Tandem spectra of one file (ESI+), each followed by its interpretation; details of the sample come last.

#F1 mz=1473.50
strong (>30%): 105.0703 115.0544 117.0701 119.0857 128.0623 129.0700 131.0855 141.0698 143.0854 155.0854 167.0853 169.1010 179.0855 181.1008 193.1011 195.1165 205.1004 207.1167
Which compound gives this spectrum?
By mass alone: 169.1010 C13H13+, 155.0854 C12H11+, 143.0854 C11H11+, 141.0698 C11H9+, 131.0855 C10H11+, 129.0700 C10H9+, 119.0857 C9H11+, 117.0701 C9H9+, 115.0544 C9H7+, 105.0703 C8H9+. No formula scored well. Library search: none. Retention time: 7.8 min.

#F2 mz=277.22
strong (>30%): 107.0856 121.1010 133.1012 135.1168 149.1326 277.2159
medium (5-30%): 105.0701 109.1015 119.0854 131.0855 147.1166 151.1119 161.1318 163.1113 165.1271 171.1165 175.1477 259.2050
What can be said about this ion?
No formula scored well. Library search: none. Retention time: 7.7 min.

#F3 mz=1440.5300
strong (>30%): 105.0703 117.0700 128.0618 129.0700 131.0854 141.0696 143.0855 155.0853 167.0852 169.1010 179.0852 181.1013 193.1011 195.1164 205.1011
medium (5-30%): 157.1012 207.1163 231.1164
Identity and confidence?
By mass alone: 169.1010 C13H13+, 157.1012 C12H13+, 155.0853 C12H11+, 143.0855 C11H11+, 141.0696 C11H9+, 131.0854 C10H11+, 129.0700 C10H9+, 117.0700 C9H9+, 105.0703 C8H9+. No formula scored well. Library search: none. Retention time: 7.6 min.

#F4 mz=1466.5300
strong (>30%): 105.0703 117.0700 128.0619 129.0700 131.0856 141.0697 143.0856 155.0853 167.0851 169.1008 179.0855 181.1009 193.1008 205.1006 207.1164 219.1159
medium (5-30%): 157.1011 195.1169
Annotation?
By mass alone: 169.1008 C13H13+, 157.1011 C12H13+, 155.0853 C12H11+, 143.0856 C11H11+, 141.0697 C11H9+, 131.0856 C10H11+, 129.0700 C10H9+, 117.0700 C9H9+, 105.0703 C8H9+. No formula scored well. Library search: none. Retention time: 7.6 min.

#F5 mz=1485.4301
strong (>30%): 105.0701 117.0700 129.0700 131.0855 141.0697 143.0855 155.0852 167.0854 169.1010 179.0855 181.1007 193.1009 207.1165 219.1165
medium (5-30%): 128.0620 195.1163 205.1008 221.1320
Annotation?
By mass alone: 169.1010 C13H13+, 155.0852 C12H11+, 143.0855 C11H11+, 141.0697 C11H9+, 131.0855 C10H11+, 129.0700 C10H9+, 117.0700 C9H9+, 105.0701 C8H9+. No formula scored well. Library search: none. Retention time: 7.7 min.

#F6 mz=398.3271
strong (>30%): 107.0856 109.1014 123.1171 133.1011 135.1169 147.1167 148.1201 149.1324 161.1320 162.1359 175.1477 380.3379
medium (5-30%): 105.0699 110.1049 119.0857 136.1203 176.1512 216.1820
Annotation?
By mass alone: 161.1320 C12H17+, 149.1324 C11H17+, 147.1167 C11H15+, 135.1169 C10H15+, 133.1011 C10H13+, 123.1171 C9H15+, 119.0857 C9H11+, 109.1014 C8H13+, 107.0856 C8H11+, 105.0699 C8H9+. No formula scored well. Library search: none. Retention time: 7.5 min.

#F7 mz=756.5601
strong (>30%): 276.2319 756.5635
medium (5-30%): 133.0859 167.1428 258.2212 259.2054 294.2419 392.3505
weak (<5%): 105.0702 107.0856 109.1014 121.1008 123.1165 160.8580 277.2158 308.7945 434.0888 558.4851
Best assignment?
By mass alone: 167.1428 C11H19O+, 133.0859 C6H13O3+, 123.1165 C9H15+, 109.1014 C8H13+, 107.0856 C8H11+, 105.0702 C8H9+. No formula scored well. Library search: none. Retention time: 7.6 min.

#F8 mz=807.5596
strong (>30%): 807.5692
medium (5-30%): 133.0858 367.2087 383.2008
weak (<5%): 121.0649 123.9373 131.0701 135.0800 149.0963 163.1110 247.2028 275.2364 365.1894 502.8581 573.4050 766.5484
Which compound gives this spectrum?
By mass alone: 149.0963 C10H13O+, 135.0800 C9H11O+, 133.0858 C6H13O3+, 131.0701 C6H11O3+, 121.0649 C8H9O+. No formula scored well. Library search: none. Retention time: 7.4 min.

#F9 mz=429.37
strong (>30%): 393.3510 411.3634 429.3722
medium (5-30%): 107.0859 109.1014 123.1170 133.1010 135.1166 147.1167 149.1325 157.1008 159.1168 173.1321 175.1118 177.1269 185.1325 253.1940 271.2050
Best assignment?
By mass alone: 173.1321 C13H17+, 159.1168 C12H15+, 157.1008 C12H13+, 149.1325 C11H17+, 147.1167 C11H15+, 135.1166 C10H15+, 133.1010 C10H13+, 123.1170 C9H15+, 109.1014 C8H13+, 107.0859 C8H11+. No formula scored well. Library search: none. Retention time: 7.6 min.

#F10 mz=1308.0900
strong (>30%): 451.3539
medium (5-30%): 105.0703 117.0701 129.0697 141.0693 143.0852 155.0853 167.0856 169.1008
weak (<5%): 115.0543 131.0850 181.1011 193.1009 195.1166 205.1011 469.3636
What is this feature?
By mass alone: 169.1008 C13H13+, 155.0853 C12H11+, 143.0852 C11H11+, 141.0693 C11H9+, 129.0697 C10H9+, 117.0701 C9H9+, 105.0703 C8H9+. No formula scored well. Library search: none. Retention time: 7.8 min.

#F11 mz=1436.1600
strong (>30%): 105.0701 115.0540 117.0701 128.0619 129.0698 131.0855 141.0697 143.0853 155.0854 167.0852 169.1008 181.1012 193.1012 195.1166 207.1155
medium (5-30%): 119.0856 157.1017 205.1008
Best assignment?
By mass alone: 169.1008 C13H13+, 155.0854 C12H11+, 143.0853 C11H11+, 141.0697 C11H9+, 131.0855 C10H11+, 129.0698 C10H9+, 119.0856 C9H11+, 117.0701 C9H9+, 115.0540 C9H7+, 105.0701 C8H9+. No formula scored well. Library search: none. Retention time: 7.8 min.

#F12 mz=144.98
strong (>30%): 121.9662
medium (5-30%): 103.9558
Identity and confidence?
Likely inorganic or metal-containing ion. Retention time: 7.6 min.

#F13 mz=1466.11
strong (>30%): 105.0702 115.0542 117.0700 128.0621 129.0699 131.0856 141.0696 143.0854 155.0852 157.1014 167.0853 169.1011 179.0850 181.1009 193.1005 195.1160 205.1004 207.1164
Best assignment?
By mass alone: 169.1011 C13H13+, 157.1014 C12H13+, 155.0852 C12H11+, 143.0854 C11H11+, 141.0696 C11H9+, 131.0856 C10H11+, 129.0699 C10H9+, 117.0700 C9H9+, 115.0542 C9H7+, 105.0702 C8H9+. No formula scored well. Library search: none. Retention time: 7.8 min.

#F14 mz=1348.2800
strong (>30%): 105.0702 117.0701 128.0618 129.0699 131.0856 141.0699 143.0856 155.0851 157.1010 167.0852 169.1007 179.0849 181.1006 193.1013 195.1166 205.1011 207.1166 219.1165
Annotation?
By mass alone: 169.1007 C13H13+, 157.1010 C12H13+, 155.0851 C12H11+, 143.0856 C11H11+, 141.0699 C11H9+, 131.0856 C10H11+, 129.0699 C10H9+, 117.0701 C9H9+, 105.0702 C8H9+. No formula scored well. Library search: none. Retention time: 7.6 min.

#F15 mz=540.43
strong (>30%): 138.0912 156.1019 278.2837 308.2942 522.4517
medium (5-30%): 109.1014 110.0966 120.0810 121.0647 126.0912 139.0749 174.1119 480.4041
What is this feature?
By mass alone: 156.1019 C8H14NO2+, 138.0912 C8H12NO+, 126.0912 C7H12NO+, 121.0647 C8H9O+, 120.0810 C8H10N+, 110.0966 C7H12N+, 109.1014 C8H13+. No formula scored well. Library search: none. Retention time: 7.7 min.

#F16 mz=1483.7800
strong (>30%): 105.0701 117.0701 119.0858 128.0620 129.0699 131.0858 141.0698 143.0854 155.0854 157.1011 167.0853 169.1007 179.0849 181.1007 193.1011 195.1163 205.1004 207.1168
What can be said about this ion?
By mass alone: 169.1007 C13H13+, 157.1011 C12H13+, 155.0854 C12H11+, 143.0854 C11H11+, 141.0698 C11H9+, 131.0858 C10H11+, 129.0699 C10H9+, 119.0858 C9H11+, 117.0701 C9H9+, 105.0701 C8H9+. No formula scored well. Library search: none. Retention time: 7.6 min.

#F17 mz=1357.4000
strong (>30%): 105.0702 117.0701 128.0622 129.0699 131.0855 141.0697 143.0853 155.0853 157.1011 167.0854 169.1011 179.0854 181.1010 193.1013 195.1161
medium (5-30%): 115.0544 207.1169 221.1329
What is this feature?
By mass alone: 169.1011 C13H13+, 157.1011 C12H13+, 155.0853 C12H11+, 143.0853 C11H11+, 141.0697 C11H9+, 131.0855 C10H11+, 129.0699 C10H9+, 117.0701 C9H9+, 115.0544 C9H7+, 105.0702 C8H9+. No formula scored well. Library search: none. Retention time: 7.7 min.

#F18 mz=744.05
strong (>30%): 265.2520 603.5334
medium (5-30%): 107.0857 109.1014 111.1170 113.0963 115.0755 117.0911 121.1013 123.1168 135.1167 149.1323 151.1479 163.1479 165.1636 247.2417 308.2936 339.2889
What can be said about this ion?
By mass alone: 165.1636 C12H21+, 163.1479 C12H19+, 151.1479 C11H19+, 149.1323 C11H17+, 135.1167 C10H15+, 123.1168 C9H15+, 117.0911 C6H13O2+, 115.0755 C6H11O2+, 113.0963 C7H13O+, 111.1170 C8H15+, 109.1014 C8H13+, 107.0857 C8H11+. No formula scored well. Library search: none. Retention time: 7.7 min.

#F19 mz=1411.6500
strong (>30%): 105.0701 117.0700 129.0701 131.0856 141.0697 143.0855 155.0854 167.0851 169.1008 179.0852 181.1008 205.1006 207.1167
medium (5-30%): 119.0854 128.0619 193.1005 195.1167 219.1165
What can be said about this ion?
By mass alone: 169.1008 C13H13+, 155.0854 C12H11+, 143.0855 C11H11+, 141.0697 C11H9+, 131.0856 C10H11+, 129.0701 C10H9+, 119.0854 C9H11+, 117.0700 C9H9+, 105.0701 C8H9+. No formula scored well. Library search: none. Retention time: 7.6 min.

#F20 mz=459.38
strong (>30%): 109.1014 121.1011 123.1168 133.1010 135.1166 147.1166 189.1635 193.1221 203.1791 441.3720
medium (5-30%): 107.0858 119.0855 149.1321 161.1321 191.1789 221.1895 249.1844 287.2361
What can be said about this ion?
By mass alone: 161.1321 C12H17+, 149.1321 C11H17+, 147.1166 C11H15+, 135.1166 C10H15+, 133.1010 C10H13+, 123.1168 C9H15+, 119.0855 C9H11+, 109.1014 C8H13+, 107.0858 C8H11+. No formula scored well. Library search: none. Retention time: 7.4 min.

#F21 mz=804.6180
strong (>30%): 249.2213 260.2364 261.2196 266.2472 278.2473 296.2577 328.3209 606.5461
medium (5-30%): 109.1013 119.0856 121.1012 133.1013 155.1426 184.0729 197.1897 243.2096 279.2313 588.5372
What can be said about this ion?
By mass alone: 155.1426 C10H19O+, 133.1013 C10H13+, 119.0856 C9H11+, 109.1013 C8H13+. No formula scored well. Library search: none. Retention time: 7.5 min.

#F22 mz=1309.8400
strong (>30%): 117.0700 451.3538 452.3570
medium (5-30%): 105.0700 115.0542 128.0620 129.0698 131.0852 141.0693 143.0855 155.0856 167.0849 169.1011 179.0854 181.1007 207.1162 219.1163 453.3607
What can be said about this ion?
By mass alone: 169.1011 C13H13+, 155.0856 C12H11+, 143.0855 C11H11+, 141.0693 C11H9+, 131.0852 C10H11+, 129.0698 C10H9+, 117.0700 C9H9+, 115.0542 C9H7+, 105.0700 C8H9+. No formula scored well. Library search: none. Retention time: 7.8 min.

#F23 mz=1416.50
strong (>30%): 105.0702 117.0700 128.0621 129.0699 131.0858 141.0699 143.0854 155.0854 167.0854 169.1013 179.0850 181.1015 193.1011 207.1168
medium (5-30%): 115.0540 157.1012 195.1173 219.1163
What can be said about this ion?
By mass alone: 169.1013 C13H13+, 157.1012 C12H13+, 155.0854 C12H11+, 143.0854 C11H11+, 141.0699 C11H9+, 131.0858 C10H11+, 129.0699 C10H9+, 117.0700 C9H9+, 115.0540 C9H7+, 105.0702 C8H9+. No formula scored well. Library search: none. Retention time: 7.8 min.

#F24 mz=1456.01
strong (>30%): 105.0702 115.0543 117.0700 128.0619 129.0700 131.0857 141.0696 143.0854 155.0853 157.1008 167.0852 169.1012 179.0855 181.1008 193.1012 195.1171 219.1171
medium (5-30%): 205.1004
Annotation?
By mass alone: 169.1012 C13H13+, 157.1008 C12H13+, 155.0853 C12H11+, 143.0854 C11H11+, 141.0696 C11H9+, 131.0857 C10H11+, 129.0700 C10H9+, 117.0700 C9H9+, 115.0543 C9H7+, 105.0702 C8H9+. No formula scored well. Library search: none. Retention time: 7.7 min.

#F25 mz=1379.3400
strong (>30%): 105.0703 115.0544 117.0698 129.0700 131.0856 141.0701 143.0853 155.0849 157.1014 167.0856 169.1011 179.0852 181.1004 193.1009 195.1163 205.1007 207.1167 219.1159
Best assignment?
By mass alone: 169.1011 C13H13+, 157.1014 C12H13+, 155.0849 C12H11+, 143.0853 C11H11+, 141.0701 C11H9+, 131.0856 C10H11+, 129.0700 C10H9+, 117.0698 C9H9+, 115.0544 C9H7+, 105.0703 C8H9+. No formula scored well. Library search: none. Retention time: 7.8 min.

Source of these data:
Organisms in the study include: Homo sapiens, Felis catus
Acquired on: qExactive
Method: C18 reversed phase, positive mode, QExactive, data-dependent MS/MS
Extract: 70% methanol swab extract
Title: Fermentation Festival Samples GNPS
